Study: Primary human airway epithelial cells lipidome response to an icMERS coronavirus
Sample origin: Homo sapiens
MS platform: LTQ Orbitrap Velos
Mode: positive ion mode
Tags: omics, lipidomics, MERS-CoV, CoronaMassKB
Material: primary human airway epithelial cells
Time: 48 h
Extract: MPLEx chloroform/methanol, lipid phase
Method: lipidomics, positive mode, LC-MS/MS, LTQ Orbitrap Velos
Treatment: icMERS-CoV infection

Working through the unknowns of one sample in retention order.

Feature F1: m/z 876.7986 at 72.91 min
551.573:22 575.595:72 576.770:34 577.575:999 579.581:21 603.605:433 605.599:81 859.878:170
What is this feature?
The ion is C55H106NO6+. A better scan would help confirm this.

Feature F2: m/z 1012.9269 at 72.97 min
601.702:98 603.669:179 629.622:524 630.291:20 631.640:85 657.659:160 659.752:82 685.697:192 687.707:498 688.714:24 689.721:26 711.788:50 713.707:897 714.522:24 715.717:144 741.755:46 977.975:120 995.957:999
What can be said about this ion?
Best ion formula, uncertain: C65H122NO6+.

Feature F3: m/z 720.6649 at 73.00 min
184.080:23 369.340:999[C26H43N+•] 370.181:21 702.001:22 702.740:56 703.719:145
Identity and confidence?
Best ion formula, uncertain: C49H86NO2+. (p = 0.51)

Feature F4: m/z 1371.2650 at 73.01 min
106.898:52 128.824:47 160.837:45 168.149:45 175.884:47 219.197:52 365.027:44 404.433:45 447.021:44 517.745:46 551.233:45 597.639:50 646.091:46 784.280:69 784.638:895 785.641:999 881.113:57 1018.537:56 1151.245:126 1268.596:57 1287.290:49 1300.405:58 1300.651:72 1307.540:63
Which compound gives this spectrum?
Best ion formula, uncertain: C94H164NO4+. This ion alone may not settle the call. Some main peaks are unassigned, so the spectrum may be mixed.

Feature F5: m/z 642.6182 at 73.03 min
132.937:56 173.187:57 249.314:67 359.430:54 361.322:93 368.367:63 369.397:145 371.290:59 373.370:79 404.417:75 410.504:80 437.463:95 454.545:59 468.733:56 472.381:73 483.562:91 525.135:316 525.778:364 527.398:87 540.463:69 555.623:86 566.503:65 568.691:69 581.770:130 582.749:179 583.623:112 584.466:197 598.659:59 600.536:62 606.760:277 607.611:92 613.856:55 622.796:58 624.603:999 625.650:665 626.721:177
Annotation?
Best ion formula, uncertain: C43H80NO2+.

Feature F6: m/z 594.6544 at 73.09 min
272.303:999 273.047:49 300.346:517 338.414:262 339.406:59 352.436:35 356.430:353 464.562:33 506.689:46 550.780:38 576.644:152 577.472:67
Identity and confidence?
The ion is C40H84NO+. A better scan would help confirm this. Some main peaks are unassigned, so the spectrum may be mixed.

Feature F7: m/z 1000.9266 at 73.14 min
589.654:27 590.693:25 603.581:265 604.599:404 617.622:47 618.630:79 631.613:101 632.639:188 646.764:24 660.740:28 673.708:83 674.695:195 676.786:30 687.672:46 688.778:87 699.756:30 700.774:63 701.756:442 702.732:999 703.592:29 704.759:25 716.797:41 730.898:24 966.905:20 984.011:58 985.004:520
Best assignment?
Best ion formula, uncertain: C64H122NO6+.

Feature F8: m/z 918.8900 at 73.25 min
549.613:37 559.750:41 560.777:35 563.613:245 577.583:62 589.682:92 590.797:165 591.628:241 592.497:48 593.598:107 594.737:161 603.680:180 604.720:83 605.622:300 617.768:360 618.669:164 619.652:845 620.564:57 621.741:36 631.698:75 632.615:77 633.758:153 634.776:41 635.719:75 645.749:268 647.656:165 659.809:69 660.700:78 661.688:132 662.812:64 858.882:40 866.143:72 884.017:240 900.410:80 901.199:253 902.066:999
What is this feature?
Best ion formula, uncertain: C59H116NO5+. A better scan would help confirm this.

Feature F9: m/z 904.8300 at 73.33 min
577.574:112 579.626:35 603.619:551 604.629:150 605.609:999 606.565:29 631.642:115[C43H83O2+] 887.905:184
What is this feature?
The ion is C57H110NO6+. A better scan would help confirm this. (p = 0.98)

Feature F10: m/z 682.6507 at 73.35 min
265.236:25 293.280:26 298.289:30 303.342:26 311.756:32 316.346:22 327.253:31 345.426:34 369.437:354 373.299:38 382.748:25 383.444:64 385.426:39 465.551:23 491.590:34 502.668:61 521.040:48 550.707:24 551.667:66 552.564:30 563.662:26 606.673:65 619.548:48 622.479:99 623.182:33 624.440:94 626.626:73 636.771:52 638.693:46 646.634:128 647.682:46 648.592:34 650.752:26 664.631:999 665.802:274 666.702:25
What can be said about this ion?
Best ion formula, uncertain: C46H84NO2+.

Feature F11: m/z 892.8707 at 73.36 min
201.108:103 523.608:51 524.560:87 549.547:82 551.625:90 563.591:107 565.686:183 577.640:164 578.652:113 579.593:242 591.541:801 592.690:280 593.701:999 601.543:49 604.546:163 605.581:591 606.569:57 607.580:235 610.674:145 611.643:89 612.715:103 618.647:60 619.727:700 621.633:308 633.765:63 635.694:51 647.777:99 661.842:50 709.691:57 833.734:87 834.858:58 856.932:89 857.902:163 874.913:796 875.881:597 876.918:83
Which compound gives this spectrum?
Best ion formula, uncertain: C57H114NO5+. A better scan would help confirm this.

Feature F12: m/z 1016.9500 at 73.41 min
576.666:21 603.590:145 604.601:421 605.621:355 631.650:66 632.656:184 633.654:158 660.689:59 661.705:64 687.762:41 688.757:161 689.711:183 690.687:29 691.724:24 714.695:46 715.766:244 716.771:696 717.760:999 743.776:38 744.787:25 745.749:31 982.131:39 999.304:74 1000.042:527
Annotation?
Best ion formula, uncertain: C65H124NO6+. The selected precursor is its M+2 isotope peak.

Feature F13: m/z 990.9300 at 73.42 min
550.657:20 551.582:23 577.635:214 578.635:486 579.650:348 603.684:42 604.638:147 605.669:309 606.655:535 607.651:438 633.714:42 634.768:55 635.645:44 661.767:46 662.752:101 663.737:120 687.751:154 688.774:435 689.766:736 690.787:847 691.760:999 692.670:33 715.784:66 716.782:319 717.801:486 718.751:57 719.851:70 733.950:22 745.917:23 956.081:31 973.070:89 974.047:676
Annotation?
Best ion formula, uncertain: C63H122NO6+. The selected precursor is its M+2 isotope peak. (p = 0.63)

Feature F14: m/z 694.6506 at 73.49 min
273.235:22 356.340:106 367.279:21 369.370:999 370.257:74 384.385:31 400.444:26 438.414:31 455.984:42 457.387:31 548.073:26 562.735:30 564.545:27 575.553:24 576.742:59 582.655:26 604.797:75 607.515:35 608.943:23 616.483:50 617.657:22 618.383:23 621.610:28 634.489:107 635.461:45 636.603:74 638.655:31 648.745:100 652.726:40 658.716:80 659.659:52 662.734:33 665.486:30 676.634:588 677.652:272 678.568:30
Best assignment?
Best ion formula, uncertain: C47H84NO2+.

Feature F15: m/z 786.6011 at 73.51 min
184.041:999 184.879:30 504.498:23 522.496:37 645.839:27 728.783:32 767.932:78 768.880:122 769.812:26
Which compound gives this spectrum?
The ion is C44H85NO8P+. A better scan would help confirm this.

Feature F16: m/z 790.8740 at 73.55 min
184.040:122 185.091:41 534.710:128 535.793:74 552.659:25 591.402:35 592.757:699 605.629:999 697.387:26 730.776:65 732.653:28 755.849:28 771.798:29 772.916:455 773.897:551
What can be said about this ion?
Best ion formula, uncertain: C54H112NO+. A better scan would help confirm this.
